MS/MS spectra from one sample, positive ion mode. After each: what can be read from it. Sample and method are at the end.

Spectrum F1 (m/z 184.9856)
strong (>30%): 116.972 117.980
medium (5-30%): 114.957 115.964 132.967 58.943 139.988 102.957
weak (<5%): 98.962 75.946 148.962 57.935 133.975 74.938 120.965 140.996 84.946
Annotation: Reads as inorganic or metal-containing ion. Confidence 0.80. Observed at 14.0 min.

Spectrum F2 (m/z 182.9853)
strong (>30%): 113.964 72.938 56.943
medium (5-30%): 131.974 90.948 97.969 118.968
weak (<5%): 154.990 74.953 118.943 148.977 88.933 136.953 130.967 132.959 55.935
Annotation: Reads as inorganic or metal-containing ion. Confidence 0.80. Observed at 14.0 min.

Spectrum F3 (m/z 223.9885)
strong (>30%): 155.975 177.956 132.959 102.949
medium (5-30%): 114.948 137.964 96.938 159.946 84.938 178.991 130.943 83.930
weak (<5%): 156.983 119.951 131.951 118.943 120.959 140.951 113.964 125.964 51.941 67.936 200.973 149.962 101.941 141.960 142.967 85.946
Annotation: Reads as inorganic or metal-containing ion. Confidence 0.80. Observed at 14.0 min.

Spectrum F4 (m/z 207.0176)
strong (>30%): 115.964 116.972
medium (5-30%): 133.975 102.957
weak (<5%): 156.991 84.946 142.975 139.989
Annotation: Reads as inorganic or metal-containing ion. Confidence 0.80. Observed at 14.0 min.

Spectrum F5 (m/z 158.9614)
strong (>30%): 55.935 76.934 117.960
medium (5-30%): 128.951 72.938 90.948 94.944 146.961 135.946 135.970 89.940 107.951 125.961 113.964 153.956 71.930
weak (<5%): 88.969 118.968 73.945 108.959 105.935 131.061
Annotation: Reads as inorganic or metal-containing ion. Confidence 0.80. Observed at 14.0 min.

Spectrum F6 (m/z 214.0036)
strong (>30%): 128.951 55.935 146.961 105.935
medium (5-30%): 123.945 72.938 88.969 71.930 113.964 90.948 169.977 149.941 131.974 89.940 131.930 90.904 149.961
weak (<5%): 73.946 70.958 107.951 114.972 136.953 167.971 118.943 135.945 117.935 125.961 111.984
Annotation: Reads as inorganic or metal-containing ion. Confidence 0.80. Observed at 14.0 min.

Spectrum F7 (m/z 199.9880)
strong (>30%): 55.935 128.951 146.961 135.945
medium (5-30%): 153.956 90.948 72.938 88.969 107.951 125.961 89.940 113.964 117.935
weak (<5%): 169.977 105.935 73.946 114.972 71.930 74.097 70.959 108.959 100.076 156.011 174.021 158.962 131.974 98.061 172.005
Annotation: Reads as inorganic or metal-containing ion. Confidence 0.80. Observed at 14.0 min.

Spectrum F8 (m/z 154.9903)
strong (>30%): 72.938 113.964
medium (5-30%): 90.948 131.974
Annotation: Reads as inorganic or metal-containing ion. Confidence 0.80. Observed at 14.0 min.

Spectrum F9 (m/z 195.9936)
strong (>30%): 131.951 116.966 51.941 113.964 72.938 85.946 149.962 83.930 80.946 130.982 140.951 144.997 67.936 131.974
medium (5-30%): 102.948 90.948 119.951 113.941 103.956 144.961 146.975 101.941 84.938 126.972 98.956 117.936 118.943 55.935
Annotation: Reads as inorganic or metal-containing ion. Confidence 0.80. Observed at 14.0 min.

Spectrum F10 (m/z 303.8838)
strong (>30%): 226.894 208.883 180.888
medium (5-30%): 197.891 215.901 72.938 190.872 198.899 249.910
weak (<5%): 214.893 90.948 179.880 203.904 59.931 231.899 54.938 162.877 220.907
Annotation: Reads as inorganic or metal-containing ion. Confidence 0.80. Observed at 14.0 min.

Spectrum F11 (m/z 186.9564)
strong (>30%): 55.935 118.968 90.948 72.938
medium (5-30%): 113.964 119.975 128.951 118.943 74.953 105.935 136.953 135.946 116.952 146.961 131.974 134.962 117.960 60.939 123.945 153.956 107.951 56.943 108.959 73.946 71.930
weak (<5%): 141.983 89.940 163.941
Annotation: Reads as inorganic or metal-containing ion. Confidence 0.80. Observed at 14.0 min.

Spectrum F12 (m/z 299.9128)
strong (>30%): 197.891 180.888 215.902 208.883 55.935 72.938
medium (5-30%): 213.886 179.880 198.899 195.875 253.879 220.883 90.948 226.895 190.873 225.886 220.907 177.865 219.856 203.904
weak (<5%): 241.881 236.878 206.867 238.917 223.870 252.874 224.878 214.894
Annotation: Reads as inorganic or metal-containing ion. Confidence 0.80. Observed at 14.0 min.

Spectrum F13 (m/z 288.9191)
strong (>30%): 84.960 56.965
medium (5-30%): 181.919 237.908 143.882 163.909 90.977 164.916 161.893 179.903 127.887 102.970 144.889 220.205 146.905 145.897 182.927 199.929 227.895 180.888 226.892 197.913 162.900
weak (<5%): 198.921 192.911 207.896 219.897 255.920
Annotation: Reads as inorganic or metal-containing ion. Confidence 0.80. Observed at 14.0 min.

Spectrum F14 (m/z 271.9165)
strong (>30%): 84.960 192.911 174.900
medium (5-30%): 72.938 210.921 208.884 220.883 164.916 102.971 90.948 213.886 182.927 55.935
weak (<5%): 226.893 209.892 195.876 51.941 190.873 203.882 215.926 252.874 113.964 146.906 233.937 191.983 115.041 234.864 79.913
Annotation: Reads as inorganic or metal-containing ion. Confidence 0.80. Observed at 14.0 min.

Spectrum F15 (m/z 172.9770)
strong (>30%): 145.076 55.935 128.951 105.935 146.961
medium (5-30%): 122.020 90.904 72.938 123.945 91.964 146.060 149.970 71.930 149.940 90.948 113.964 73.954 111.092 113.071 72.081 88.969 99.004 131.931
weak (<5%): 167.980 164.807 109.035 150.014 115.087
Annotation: Reads as inorganic or metal-containing ion. Confidence 0.80. Observed at 14.0 min.

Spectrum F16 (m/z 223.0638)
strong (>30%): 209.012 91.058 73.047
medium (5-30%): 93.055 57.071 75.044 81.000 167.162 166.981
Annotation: Reads as metal adduct ion. Confidence 0.84. Observed at 14.0 min.

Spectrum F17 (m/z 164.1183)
strong (>30%): 123.092 [C7H11N2+ (C2H3N lost)] 164.118 [precursor] 82.066 [C5H8N+ (C4H6N2 lost)]
medium (5-30%): 72.938 113.964 55.055 [C4H7+] 54.035 [C3H4N+] 150.045 90.948 81.045 [C4H5N2+ (C5H9N lost)] 131.975 140.973
weak (<5%): 55.038 99.949 82.029 132.056 91.030 133.954 88.022 70.029 59.991
Annotation: Ion formula C9H14N3+; adduct and structure open. A better scan would help confirm this. Confidence 0.96. Observed at 14.1 min.

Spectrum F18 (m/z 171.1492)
strong (>30%): 72.045 [C3H6NO+ (C6H13N lost)] 89.071 [C3H9N2O+ (C6H10 lost)] 83.086 [C6H11+ (C3H8N2O lost)]
medium (5-30%): 55.055 [C4H7+] 171.150 [precursor]
weak (<5%): 89.964 147.969 72.081
Annotation: Ion C9H19N2O+, likely [M+H]+ of C9H18N2O; structure open. Confidence 0.89. Observed at 14.1 min.
Candidates for C9H18N2O [M+H]+, with the chance of each: 15% 3-Cyclohexyl-1,1-dimethylurea, CN(C)C(=O)NC1CCCCC1; 85% other

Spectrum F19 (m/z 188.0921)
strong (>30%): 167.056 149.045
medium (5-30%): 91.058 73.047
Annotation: Reads as siloxane background ion. Confidence 0.95. Observed at 14.1 min.

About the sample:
Acquired on: Q Exactive HF
Preparation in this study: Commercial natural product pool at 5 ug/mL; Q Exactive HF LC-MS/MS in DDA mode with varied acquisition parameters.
Method: DDA, NCE 50
Dose: 5 ug/mL
Material: commercial natural products pool
Project: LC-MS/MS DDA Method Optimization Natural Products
